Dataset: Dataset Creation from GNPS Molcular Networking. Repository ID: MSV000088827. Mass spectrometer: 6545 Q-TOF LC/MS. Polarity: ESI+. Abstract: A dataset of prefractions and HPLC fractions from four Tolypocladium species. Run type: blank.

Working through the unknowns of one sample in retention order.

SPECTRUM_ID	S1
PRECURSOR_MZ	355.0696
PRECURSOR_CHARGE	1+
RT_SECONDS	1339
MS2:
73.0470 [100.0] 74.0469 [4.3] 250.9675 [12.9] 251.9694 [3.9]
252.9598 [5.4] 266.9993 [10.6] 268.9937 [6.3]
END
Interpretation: Reads as siloxane background ion.

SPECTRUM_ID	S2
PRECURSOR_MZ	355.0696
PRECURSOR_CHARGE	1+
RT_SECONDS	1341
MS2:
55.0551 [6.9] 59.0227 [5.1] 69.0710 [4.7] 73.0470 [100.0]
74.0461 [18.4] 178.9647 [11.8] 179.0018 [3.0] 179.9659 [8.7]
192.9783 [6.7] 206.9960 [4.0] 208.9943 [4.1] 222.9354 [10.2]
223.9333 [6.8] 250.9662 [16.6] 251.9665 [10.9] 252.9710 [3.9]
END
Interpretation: Reads as siloxane background ion.

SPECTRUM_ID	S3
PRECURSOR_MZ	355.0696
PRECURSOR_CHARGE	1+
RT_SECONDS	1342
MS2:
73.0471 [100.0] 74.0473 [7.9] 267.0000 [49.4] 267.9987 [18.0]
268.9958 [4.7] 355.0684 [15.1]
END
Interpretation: Reads as siloxane background ion.

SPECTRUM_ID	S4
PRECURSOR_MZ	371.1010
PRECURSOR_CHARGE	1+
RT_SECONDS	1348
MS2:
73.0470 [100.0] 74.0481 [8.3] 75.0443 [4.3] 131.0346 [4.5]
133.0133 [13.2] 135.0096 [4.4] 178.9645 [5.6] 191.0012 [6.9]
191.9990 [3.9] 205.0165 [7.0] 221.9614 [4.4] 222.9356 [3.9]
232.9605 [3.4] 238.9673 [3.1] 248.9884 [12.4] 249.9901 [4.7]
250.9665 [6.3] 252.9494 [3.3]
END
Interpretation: Reads as siloxane background ion.

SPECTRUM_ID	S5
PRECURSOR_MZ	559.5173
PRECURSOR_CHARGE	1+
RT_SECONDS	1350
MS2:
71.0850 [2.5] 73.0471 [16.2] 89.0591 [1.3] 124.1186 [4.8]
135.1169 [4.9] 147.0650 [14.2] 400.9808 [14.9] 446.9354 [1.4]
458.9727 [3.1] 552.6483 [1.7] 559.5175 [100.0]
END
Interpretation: The ion is C34H68N2NaO2+. Another ion of the same compound would help confirm this.

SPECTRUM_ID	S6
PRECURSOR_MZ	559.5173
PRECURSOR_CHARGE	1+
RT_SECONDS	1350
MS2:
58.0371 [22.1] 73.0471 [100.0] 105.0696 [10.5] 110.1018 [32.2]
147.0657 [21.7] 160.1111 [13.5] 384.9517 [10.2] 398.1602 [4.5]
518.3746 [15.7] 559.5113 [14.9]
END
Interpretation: The ion is C34H68N2NaO2+. Another ion of the same compound would help confirm this. Much of the strong signal is not assigned to this ion.

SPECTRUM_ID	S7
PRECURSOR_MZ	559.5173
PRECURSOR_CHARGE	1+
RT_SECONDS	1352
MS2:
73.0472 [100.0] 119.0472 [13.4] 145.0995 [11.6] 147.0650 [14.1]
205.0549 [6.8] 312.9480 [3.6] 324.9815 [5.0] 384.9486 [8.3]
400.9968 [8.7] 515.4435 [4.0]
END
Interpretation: The ion is C34H68N2NaO2+. Another ion of the same compound would help confirm this. Much of the strong signal is not assigned to this ion.

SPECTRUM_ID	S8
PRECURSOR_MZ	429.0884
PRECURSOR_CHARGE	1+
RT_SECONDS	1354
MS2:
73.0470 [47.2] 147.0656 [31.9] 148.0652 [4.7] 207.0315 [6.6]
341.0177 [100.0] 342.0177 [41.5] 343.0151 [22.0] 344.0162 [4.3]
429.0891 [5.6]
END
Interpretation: Reads as siloxane background ion.

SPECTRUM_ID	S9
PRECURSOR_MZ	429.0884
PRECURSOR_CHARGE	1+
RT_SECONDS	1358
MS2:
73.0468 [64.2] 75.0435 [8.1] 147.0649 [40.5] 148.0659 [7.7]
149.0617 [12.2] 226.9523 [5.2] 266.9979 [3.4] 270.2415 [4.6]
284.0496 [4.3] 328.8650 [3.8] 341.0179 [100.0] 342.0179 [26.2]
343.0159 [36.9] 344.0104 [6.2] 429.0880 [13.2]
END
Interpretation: Reads as siloxane background ion.

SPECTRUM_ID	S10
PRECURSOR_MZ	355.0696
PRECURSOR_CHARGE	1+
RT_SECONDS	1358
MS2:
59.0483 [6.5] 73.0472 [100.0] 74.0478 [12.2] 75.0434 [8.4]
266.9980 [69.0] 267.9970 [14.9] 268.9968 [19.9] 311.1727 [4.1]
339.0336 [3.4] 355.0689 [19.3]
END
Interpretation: Reads as siloxane background ion.

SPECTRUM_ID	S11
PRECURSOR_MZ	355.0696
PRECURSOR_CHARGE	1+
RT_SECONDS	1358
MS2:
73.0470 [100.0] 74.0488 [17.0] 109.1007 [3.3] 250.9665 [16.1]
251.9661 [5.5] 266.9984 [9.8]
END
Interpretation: Reads as siloxane background ion.

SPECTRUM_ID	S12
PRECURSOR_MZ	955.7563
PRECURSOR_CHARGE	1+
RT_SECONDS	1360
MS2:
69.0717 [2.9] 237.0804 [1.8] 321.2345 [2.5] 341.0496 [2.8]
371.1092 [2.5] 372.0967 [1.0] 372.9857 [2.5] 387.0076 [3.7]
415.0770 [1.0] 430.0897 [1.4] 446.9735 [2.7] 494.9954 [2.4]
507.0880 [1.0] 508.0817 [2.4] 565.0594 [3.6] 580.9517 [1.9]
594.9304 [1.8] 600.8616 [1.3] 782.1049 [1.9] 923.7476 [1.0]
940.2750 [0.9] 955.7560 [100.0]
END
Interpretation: Tentative composition C57H104NaO9+. A better scan would help confirm this.

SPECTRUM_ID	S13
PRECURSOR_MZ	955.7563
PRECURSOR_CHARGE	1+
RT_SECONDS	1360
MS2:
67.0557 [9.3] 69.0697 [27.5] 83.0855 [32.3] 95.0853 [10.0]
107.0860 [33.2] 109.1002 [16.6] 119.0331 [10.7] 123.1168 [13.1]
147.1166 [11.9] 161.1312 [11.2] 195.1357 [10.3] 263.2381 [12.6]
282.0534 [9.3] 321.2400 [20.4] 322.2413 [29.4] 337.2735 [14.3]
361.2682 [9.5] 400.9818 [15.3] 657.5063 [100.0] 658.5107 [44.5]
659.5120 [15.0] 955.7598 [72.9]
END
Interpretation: Tentative composition C57H104NaO9+.
Peak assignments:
  955.7598: C57H104NaO9+ (precursor)
  337.2735: C21H37O3+
  263.2381: C18H31O+
  195.1357: C10H20NaO2+
  147.1166: C11H15+
  123.1168: C9H15+
  119.0331: C4H7O4+
  109.1002: C8H13+
  107.0860: C8H11+
  95.0853: C7H11+
  83.0855: C6H11+
  69.0697: C5H9+

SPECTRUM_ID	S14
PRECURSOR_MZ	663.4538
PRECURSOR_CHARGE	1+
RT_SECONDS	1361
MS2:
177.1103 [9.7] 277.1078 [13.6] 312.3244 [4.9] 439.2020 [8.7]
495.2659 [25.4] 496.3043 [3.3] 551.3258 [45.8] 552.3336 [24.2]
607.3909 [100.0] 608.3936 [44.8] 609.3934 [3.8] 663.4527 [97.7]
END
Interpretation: [M+H]+ of C42H63O4P, probably Tris(2,4-di-tert-butylphenyl)phosphate, CC(C)(C)c1ccc(OP(=O)(Oc2ccc(C(C)(C)C)cc2C(C)(C)C)Oc2ccc(C(C)(C)C)cc2C(C)(C)C)c(C(C)(C)C)c1.
Possible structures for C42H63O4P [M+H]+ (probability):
  86% Tris(2,4-di-tert-butylphenyl)phosphate, CC(C)(C)c1ccc(OP(=O)(Oc2ccc(C(C)(C)C)cc2C(C)(C)C)Oc2ccc(C(C)(C)C)cc2C(C)(C)C)c(C(C)(C)C)c1
  14% something else
Peak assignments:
  663.4527: C42H64O4P+ (precursor)
  607.3909: C38H56O4P+ loss of C4H8
  552.3336: C34H49O4P+•
  551.3258: C34H48O4P+
  495.2659: C30H40O4P+
  439.2020: C26H32O4P+

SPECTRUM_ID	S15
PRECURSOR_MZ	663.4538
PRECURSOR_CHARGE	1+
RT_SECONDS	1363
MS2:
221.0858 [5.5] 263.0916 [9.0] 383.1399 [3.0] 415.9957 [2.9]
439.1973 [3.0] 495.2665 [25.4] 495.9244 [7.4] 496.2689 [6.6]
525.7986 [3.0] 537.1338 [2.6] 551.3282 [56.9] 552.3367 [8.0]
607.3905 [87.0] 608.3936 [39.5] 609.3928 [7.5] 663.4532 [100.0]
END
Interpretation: C42H64O4P+; most likely C42H63O4P as [M+H]+. No structure assigned. A better scan would help confirm this.
Possible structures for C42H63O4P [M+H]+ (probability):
  25% Tris(2,4-di-tert-butylphenyl)phosphate, CC(C)(C)c1ccc(OP(=O)(Oc2ccc(C(C)(C)C)cc2C(C)(C)C)Oc2ccc(C(C)(C)C)cc2C(C)(C)C)c(C(C)(C)C)c1
  4% tris[2-(2,4,4-trimethylpentan-2-yl)phenyl] phosphate, CC(C)(C)CC(C)(C)c1ccccc1OP(=O)(Oc1ccccc1C(C)(C)CC(C)(C)C)Oc1ccccc1C(C)(C)CC(C)(C)C
  3% tris[4-(2,4,4-trimethylpentan-2-yl)phenyl] phosphate, CC(C)(C)CC(C)(C)c1ccc(OP(=O)(Oc2ccc(C(C)(C)CC(C)(C)C)cc2)Oc2ccc(C(C)(C)CC(C)(C)C)cc2)cc1
  68% something else
Peak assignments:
  663.4532: C42H64O4P+ (precursor)
  607.3905: C38H56O4P+ loss of C4H8
  551.3282: C34H48O4P+
  495.2665: C30H40O4P+

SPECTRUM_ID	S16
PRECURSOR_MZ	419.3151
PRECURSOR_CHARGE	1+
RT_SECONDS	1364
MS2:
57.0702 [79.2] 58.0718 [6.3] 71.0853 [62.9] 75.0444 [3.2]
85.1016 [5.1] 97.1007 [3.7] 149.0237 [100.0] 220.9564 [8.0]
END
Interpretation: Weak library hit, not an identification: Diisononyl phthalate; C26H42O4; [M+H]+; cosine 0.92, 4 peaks. Formula candidates: C26H43O4+ (score 0.86, explains 78%). If right, neutral C26H42O4, [M+H]+. If C26H43O4+: main product ions: 149.0237 C8H5O3+, 85.1016 C6H13+, 71.0853 C5H11+, 57.0702 C4H9+.

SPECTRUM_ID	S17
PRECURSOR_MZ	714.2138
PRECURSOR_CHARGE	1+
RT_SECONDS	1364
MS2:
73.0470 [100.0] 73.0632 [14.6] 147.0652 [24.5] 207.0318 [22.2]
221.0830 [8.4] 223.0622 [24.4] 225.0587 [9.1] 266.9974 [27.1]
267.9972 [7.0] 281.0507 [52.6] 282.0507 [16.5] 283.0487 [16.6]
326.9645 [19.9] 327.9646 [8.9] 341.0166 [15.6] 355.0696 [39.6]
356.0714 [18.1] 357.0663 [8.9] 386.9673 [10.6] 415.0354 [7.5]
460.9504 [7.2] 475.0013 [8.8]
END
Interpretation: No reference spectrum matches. No formula scored well.

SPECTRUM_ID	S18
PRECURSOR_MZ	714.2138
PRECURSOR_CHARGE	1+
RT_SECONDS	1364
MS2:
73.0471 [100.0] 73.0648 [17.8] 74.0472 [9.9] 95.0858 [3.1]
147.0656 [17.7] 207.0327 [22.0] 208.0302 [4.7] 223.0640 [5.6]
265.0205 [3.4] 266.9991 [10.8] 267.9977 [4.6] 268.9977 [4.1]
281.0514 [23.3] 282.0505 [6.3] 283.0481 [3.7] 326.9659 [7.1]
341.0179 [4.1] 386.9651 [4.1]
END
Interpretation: Reads as siloxane background ion.

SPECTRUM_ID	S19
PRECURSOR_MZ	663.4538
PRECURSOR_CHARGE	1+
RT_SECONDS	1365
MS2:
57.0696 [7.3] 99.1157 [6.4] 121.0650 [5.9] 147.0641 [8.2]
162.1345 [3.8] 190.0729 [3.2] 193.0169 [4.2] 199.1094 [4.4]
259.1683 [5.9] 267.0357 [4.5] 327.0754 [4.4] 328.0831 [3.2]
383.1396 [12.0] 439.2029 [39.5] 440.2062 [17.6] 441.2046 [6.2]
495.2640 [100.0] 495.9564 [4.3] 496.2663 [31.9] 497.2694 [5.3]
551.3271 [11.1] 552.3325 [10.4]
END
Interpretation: [M+H]+ of C42H63O4P, probably Tris(2,4-di-tert-butylphenyl)phosphate, CC(C)(C)c1ccc(OP(=O)(Oc2ccc(C(C)(C)C)cc2C(C)(C)C)Oc2ccc(C(C)(C)C)cc2C(C)(C)C)c(C(C)(C)C)c1. Likely class: Organic phosphoric acids and derivatives.
Possible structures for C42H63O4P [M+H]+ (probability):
  80% Tris(2,4-di-tert-butylphenyl)phosphate, CC(C)(C)c1ccc(OP(=O)(Oc2ccc(C(C)(C)C)cc2C(C)(C)C)Oc2ccc(C(C)(C)C)cc2C(C)(C)C)c(C(C)(C)C)c1
  20% something else
Peak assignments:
  552.3325: C34H49O4P+•
  551.3271: C34H48O4P+
  495.2640: C30H40O4P+
  439.2029: C26H32O4P+
  383.1396: C22H24O4P+
  199.1094: C7H20O4P+
  121.0650: C8H9O+
  99.1157: C7H15+
  57.0696: C4H9+ (*C(C)(C)C)

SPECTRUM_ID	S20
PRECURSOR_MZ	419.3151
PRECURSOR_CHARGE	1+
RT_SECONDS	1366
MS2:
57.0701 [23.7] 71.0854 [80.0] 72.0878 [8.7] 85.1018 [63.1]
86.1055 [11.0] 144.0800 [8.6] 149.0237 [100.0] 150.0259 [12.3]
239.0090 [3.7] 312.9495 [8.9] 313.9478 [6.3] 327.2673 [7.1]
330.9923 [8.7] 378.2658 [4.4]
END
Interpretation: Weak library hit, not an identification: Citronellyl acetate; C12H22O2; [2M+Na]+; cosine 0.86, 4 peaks. Formula candidates: C26H43O4+ (score 0.79, explains 56%). If right, neutral C26H42O4, [M+H]+. If C26H43O4+: fragment formulas: 327.2673 C23H35O+, 149.0237 C8H5O3+, 85.1018 C6H13+, 71.0854 C5H11+, 57.0701 C4H9+.

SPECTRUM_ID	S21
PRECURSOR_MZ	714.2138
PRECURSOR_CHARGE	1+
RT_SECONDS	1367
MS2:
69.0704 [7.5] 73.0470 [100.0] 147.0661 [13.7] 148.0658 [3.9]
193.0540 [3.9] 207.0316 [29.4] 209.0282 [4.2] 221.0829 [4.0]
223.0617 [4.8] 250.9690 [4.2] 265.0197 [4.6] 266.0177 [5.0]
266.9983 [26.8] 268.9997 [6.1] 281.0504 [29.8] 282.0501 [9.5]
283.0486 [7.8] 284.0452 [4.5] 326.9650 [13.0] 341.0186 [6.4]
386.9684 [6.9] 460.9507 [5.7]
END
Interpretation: Reads as siloxane background ion.

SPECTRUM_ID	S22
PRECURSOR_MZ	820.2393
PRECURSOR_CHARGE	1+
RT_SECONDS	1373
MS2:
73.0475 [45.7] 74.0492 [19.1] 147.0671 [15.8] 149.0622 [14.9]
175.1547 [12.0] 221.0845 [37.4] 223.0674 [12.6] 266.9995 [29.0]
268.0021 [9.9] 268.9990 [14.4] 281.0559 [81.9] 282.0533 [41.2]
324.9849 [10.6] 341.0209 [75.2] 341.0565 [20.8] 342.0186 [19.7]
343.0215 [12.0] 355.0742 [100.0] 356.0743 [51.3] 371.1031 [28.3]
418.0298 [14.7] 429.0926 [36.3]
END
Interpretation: Reads as siloxane background ion. A better scan would help confirm this.
